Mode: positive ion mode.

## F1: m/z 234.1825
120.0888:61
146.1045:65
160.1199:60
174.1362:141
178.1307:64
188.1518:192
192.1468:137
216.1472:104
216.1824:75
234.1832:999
Ion formula probably C13H25NNaO+. Another ion of the same compound would help confirm this. Elutes at 18.0 min.

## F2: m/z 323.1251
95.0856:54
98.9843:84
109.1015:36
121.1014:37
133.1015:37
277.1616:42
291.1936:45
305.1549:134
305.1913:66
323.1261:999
Ion formula probably C18H20NaO4+. Another ion of the same compound would help confirm this. (p = 0.72). Elutes at 18.5 min.
Peak assignments: 323.1261 = C18H20NaO4+ (precursor); 133.1015 = C10H13+; 121.1014 = C9H13+; 109.1015 = C8H13+; 95.0856 = C7H11+

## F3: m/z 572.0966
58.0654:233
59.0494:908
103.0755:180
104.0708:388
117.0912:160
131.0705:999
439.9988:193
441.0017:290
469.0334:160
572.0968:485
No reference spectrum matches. No confident formula. Small ions: 131.0705 C6H11O3+, 117.0912 C6H13O2+, 104.0708 C4H10NO2+, 103.0755 C5H11O2+, 59.0494 C3H7O+, 58.0654 C3H8N+. Elutes at 17.8 min.

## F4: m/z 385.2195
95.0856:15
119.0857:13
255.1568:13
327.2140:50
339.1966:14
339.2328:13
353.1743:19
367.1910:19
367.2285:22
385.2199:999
Ion formula probably C18H34NaO7+. Another ion of the same compound would help confirm this. (p = 0.50). Elutes at 17.8 min.
Peak assignments: 385.2199 = C18H34NaO7+ (precursor); 327.2140 = C16H32NaO5+ (loss of C2H2O2); 255.1568 = C12H24NaO4+; 119.0857 = C9H11+; 95.0856 = C7H11+

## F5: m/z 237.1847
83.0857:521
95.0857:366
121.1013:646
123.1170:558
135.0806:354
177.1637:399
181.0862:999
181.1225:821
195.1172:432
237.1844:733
Ion formula C15H25O2+; adduct and structure open. (p = 1.00). Elutes at 18.5 min.
Peak assignments: 237.1844 = C15H25O2+ (precursor); 181.1225 = C11H17O2+ (loss of C4H8); 177.1637 = C13H21+ (loss of C2H4O2); 135.0806 = C9H11O+; 123.1170 = C9H15+; 121.1013 = C9H13+; 95.0857 = C7H11+; 83.0857 = C6H11+
Chance of each structure for C15H24O2 [M+H]+: farnesoic acid, CC(C)=CCCC(C)=CCCC(C)=CC(=O)O 0.09; Sanghuanglin, C=C1CCCC(C)(C)C1CCC(C)=CC(=O)O 0.05; other 0.86

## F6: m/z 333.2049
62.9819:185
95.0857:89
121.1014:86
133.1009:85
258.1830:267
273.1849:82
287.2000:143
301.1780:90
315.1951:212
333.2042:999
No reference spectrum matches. No confident formula. Losses from the precursor: H2O to 315.1951, CH4O to 301.1780, CH2O2 to 287.2000, C2H4O2 to 273.1849. Small ions: 133.1009 C10H13+, 121.1014 C9H13+, 95.0857 C7H11+. Elutes at 18.4 min.

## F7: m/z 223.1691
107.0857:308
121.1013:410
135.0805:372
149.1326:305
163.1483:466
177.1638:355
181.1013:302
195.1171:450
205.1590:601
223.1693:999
Ion C14H23O2+, likely [M+H]+ of C14H22O2; structure open. (p = 0.86). Elutes at 18.0 min.
Peak assignments: 223.1693 = C14H23O2+ (precursor); 205.1590 = C14H21O+ (loss of H2O); 177.1638 = C13H21+ (loss of CH2O2); 163.1483 = C12H19+ (loss of C2H4O2); 149.1326 = C11H17+ (loss of C3H6O2); 135.0805 = C9H11O+ (loss of C5H12O); 121.1013 = C9H13+; 107.0857 = C8H11+

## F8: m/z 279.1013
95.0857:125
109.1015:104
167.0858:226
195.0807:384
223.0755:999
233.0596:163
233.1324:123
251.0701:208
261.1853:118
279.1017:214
Ion C18H15O3+, likely [M+H]+ of C18H14O3; structure open. (p = 0.77). Elutes at 18.3 min.
Peak assignments: 279.1017 = C18H15O3+ (precursor); 251.0701 = C16H11O3+ (loss of C2H4); 233.0596 = C16H9O2+ (loss of C2H6O); 223.0755 = C15H11O2+ (loss of C3H4O); 195.0807 = C14H11O+ (loss of C4H4O2); 167.0858 = C13H11+
Chance of each structure: 2-ethoxy-3-phenylnaphthalene-1,4-dione, CCOC1=C(c2ccccc2)C(=O)c2ccccc2C1=O as [M+H]+ 0.49; 2-ethoxy-6-phenylnaphthalene-1,4-dione, CCOC1=CC(=O)c2cc(-c3ccccc3)ccc2C1=O as [M+H]+ 0.07; ethyl 2-[3-(2-hydroxyphenyl)prop-2-enoyl]benzoate, CCOC(=O)c1ccccc1C(=O)C=Cc1ccccc1O as [M+H-H2O]+ 0.04; CCOC1=C(c2ccccc2)C(=O)C(=O)c2ccccc21 as [M+H]+ (in silico) 0.03; other 0.37

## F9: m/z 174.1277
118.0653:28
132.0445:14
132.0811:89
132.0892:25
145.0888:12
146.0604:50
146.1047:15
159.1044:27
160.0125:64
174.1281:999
Ion C12H16N+, likely [M+H]+ of C12H15N; structure open. Elutes at 18.5 min.

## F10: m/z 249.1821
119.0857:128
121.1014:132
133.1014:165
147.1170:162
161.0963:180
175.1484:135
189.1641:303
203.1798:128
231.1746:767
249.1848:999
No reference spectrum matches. No confident formula. Elutes at 18.5 min.

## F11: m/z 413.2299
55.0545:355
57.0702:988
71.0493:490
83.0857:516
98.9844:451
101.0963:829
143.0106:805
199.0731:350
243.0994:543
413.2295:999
Ion C18H38O8P+, likely [M+H]+ of C18H37O8P; structure open. Class: Organic phosphoric acids and derivatives. (p = 0.85). Elutes at 17.7 min.
Peak assignments: 413.2295 = C18H38O8P+ (precursor); 243.0994 = C8H20O6P+; 199.0731 = C6H16O5P+; 143.0106 = C2H8O5P+; 101.0963 = C6H13O+; 98.9844 = H4O4P+; 83.0857 = C6H11+; 71.0493 = C4H7O+; 57.0702 = C4H9+; 55.0545 = C4H7+
Chance of each structure for C18H37O8P [M+H]+: bis(2-butoxyethyl) 2-(4-oxobutoxy)ethyl phosphate, CCCCOCCOP(=O)(OCCOCCCC)OCCOCCCC=O 0.12; CCCCOCCOP(=O)(OCCOCCCC)OCCOCCC(C)=O (in silico) 0.04; other 0.84

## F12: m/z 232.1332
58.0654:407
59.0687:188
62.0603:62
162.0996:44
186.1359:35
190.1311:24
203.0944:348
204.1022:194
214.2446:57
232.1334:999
Ion C14H18NO2+, likely [M+H]+ of C14H17NO2; structure open. (p = 0.85). Elutes at 17.7 min.
Peak assignments: 232.1334 = C14H18NO2+ (precursor); 204.1022 = C12H14NO2+ (loss of C2H4); 203.0944 = C12H13NO2+•; 62.0603 = C2H8NO+; 58.0654 = C3H8N+
Chance of each structure for C14H17NO2 [M+H]+: 7-Diethylamino-4-methylcoumarin, CCN(CC)c1ccc2c(C)cc(=O)oc2c1 0.26; other 0.74

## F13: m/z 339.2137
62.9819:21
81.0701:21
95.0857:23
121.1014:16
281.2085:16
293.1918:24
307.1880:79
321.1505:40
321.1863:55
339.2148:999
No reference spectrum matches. No confident formula. Losses from the precursor: CH4O to 307.1880. Small ions: 121.1014 C9H13+, 95.0857 C7H11+, 81.0701 C6H9+. Elutes at 17.9 min.

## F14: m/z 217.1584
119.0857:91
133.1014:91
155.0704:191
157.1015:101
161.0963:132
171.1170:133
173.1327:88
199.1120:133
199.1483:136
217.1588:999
Ion formula C15H21O+; adduct and structure open. (p = 1.00). Elutes at 17.8 min.
Peak assignments: 217.1588 = C15H21O+ (precursor); 199.1483 = C15H19+ (loss of H2O); 173.1327 = C13H17+ (loss of C2H4O); 171.1170 = C13H15+ (loss of C2H6O); 161.0963 = C11H13O+ (loss of C4H8); 157.1015 = C12H13+ (loss of C3H8O); 133.1014 = C10H13+ (loss of C5H8O); 119.0857 = C9H11+ (loss of C6H10O)

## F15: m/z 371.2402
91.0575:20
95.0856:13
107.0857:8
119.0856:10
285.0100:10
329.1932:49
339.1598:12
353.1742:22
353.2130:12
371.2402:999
Ion formula probably C18H36NaO6+. (p = 0.86). Elutes at 17.5 min.
Peak assignments: 371.2402 = C18H36NaO6+ (precursor); 329.1932 = C15H30NaO6+ (loss of C3H6); 119.0856 = C9H11+; 107.0857 = C8H11+; 95.0856 = C7H11+

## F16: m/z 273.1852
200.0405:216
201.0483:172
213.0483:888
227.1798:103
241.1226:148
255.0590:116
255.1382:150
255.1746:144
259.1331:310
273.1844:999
Ion formula C18H25O2+; adduct and structure open. A better scan would help confirm this. Elutes at 18.1 min.

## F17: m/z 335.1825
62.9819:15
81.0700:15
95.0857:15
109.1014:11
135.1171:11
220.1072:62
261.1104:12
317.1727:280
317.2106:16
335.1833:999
Ion formula probably C17H28NaO5+. (p = 0.59). Elutes at 18.6 min.
Peak assignments: 335.1833 = C17H28NaO5+ (precursor); 317.1727 = C17H26NaO4+ (loss of H2O); 261.1104 = C13H18NaO4+ (loss of C4H10O); 109.1014 = C8H13+; 95.0857 = C7H11+; 81.0700 = C6H9+

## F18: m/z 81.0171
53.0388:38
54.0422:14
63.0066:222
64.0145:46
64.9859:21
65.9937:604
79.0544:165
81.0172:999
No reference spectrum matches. No confident formula. Losses from the precursor: H2O to 63.0066. Elutes at 18.5 min.

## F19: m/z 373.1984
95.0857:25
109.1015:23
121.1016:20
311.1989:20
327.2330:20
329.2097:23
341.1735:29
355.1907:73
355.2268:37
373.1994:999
Ion C20H30NaO5+, likely [M+Na]+ of C20H30O5; structure open. (p = 0.92). Elutes at 18.1 min.
Peak assignments: 373.1994 = C20H30NaO5+ (precursor); 341.1735 = C19H26NaO4+ (loss of CH4O); 329.2097 = C19H30NaO3+ (loss of CO2); 311.1989 = C19H28NaO2+ (loss of CH2O3); 121.1016 = C9H13+; 109.1015 = C8H13+; 95.0857 = C7H11+

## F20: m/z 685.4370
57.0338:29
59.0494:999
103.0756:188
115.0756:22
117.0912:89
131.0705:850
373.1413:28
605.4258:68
Ion formula probably C33H65O14+. Another ion of the same compound would help confirm this. (p = 0.66). Elutes at 18.5 min.
Peak assignments: 605.4258 = C32H61O10+ (loss of CH4O4); 131.0705 = C6H11O3+; 117.0912 = C6H13O2+; 103.0756 = C5H11O2+; 59.0494 = C3H7O+

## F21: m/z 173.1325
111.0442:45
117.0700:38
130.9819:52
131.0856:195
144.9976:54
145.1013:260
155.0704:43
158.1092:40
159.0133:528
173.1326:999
Ion formula probably C13H17+. Elutes at 17.8 min.

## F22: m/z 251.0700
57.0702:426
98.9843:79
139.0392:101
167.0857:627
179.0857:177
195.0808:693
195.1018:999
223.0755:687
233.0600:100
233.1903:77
Ion C16H11O3+, likely [M+H]+ of C16H10O3; structure open. (p = 0.93). Elutes at 18.3 min.
Peak assignments: 233.0600 = C16H9O2+ (loss of H2O); 223.0755 = C15H11O2+ (loss of CO); 195.0808 = C14H11O+ (loss of C2O2); 179.0857 = C14H11+ (loss of C2O3); 167.0857 = C13H11+ (loss of C3O3)

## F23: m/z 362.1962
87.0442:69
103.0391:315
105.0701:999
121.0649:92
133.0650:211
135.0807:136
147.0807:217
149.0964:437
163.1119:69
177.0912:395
Ion C20H28NO5+, likely [M+NH4]+ of C20H24O5; structure open. (p = 0.81). Elutes at 18.5 min.
Peak assignments: 177.0912 = C11H13O2+; 163.1119 = C11H15O+; 149.0964 = C10H13O+; 147.0807 = C10H11O+; 135.0807 = C9H11O+; 133.0650 = C9H9O+; 121.0649 = C8H9O+; 105.0701 = C8H9+; 103.0391 = C4H7O3+; 87.0442 = C4H7O2+

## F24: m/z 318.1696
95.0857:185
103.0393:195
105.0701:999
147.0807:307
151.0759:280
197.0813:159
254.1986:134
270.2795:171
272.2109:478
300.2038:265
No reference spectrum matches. No confident formula. Small ions: 105.0701 C8H9+, 103.0393 C4H7O3+, 95.0857 C7H11+. Elutes at 18.5 min.

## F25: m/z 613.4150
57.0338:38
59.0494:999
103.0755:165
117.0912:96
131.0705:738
Ion formula probably C30H61O12+. Another ion of the same compound would help confirm this. (p = 0.73). Elutes at 18.4 min.
Peak assignments: 131.0705 = C6H11O3+; 117.0912 = C6H13O2+; 103.0755 = C5H11O2+; 59.0494 = C3H7O+

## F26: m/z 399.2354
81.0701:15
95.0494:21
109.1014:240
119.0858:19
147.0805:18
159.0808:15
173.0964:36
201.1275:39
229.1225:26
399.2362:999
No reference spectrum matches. Ranked ion formulas (unconfirmed): C25H35O2S+ (92% of fragment height); C19H36NaO7+ (86% of fragment height). Small ions: 119.0858 C9H11+, 109.1014 C8H13+, 95.0494 C6H7O+, 81.0701 C6H9+. Elutes at 18.5 min.

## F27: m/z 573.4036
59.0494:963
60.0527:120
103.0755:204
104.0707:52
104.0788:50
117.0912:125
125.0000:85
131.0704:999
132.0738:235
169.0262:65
Ion C27H58NO11+, likely [M+NH4]+ of C27H54O11; structure open. What was isolated is the M+1 isotope of that ion. (p = 0.88). Elutes at 17.9 min.

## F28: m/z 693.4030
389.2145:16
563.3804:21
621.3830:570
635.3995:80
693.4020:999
Ion formula probably C32H62NaO14+. (p = 0.65). Elutes at 18.3 min.
Chance of each structure for C32H62O14 [M+Na]+: CCCCCCCCC(=O)OCCOCCOCCOCCOCCOCCOCCOCCOCCOCCOCCC(=O)O 0.39; CCCCCCCCCC(=O)OCCOCCOCCOCCOCCOCCOCCOCCOCCOCCOCC(=O)O 0.04; other 0.57

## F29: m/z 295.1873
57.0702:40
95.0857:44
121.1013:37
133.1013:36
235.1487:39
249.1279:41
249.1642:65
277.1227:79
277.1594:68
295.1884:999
Ion formula probably C15H28NaO4+. Another ion of the same compound would help confirm this. Elutes at 18.1 min.

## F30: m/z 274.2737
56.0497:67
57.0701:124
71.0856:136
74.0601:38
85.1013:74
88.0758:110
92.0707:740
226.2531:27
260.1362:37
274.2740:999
Ion C16H36NO2+, likely [M+H]+ of C16H35NO2; structure open. (p = 0.75). Elutes at 17.8 min.
Peak assignments: 274.2740 = C16H36NO2+ (precursor); 92.0707 = C3H10NO2+; 88.0758 = C4H10NO+; 85.1013 = C6H13+; 74.0601 = C3H8NO+; 71.0856 = C5H11+; 57.0701 = C4H9+; 56.0497 = C3H6N+

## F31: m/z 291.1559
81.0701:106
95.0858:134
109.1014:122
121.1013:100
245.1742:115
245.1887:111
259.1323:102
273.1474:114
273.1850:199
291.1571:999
Ion C15H24NaO4+, likely [M+Na]+ of C15H24O4; structure open. A better scan would help confirm this. (p = 0.88). Elutes at 18.2 min.
Peak assignments: 291.1571 = C15H24NaO4+ (precursor); 273.1474 = C15H22NaO3+ (loss of H2O); 121.1013 = C9H13+; 109.1014 = C8H13+; 95.0858 = C7H11+; 81.0701 = C6H9+

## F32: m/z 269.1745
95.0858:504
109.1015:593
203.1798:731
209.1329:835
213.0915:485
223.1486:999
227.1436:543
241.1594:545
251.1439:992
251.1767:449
Ion formula probably C15H25O4+. Elutes at 18.0 min.

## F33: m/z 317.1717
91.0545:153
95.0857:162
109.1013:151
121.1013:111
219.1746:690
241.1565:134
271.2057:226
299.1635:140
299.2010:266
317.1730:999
Ion formula probably C17H26NaO4+. (p = 0.59). Elutes at 18.4 min.
Peak assignments: 317.1730 = C17H26NaO4+ (precursor); 299.1635 = C17H24NaO3+ (loss of H2O); 241.1565 = C15H22NaO+ (loss of C2H4O3); 219.1746 = C15H23O+ (loss of C2H3NaO3); 121.1013 = C9H13+; 109.1013 = C8H13+; 95.0857 = C7H11+; 91.0545 = C7H7+

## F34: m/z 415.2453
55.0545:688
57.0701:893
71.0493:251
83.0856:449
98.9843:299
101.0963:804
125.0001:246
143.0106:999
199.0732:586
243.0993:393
Ion C18H40O8P+, likely [M+H]+ of C18H39O8P; structure open. Class: Organic phosphoric acids and derivatives. (p = 0.99). Elutes at 17.9 min.
Peak assignments: 243.0993 = C8H20O6P+; 199.0732 = C6H16O5P+; 143.0106 = C2H8O5P+; 125.0001 = C2H6O4P+; 101.0963 = C6H13O+; 98.9843 = H4O4P+; 83.0856 = C6H11+; 71.0493 = C4H7O+; 57.0701 = C4H9+; 55.0545 = C4H7+
Chance of each structure for C18H39O8P [M+H]+: bis(2-butoxyethyl) 2-(3-hydroxybutoxy)ethyl phosphate, CCCCOCCOP(=O)(OCCOCCCC)OCCOCCC(C)O 0.24; bis(2-butoxyethyl) 2-(4-hydroxybutoxy)ethyl phosphate, CCCCOCCOP(=O)(OCCOCCCC)OCCOCCCCO 0.11; bis(2-butoxyethyl) 2-(2-hydroxybutoxy)ethyl phosphate, CCCCOCCOP(=O)(OCCOCCCC)OCCOCC(O)CC (in silico) 0.04; other 0.61

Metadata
Instrument: Q Exactive HF
Run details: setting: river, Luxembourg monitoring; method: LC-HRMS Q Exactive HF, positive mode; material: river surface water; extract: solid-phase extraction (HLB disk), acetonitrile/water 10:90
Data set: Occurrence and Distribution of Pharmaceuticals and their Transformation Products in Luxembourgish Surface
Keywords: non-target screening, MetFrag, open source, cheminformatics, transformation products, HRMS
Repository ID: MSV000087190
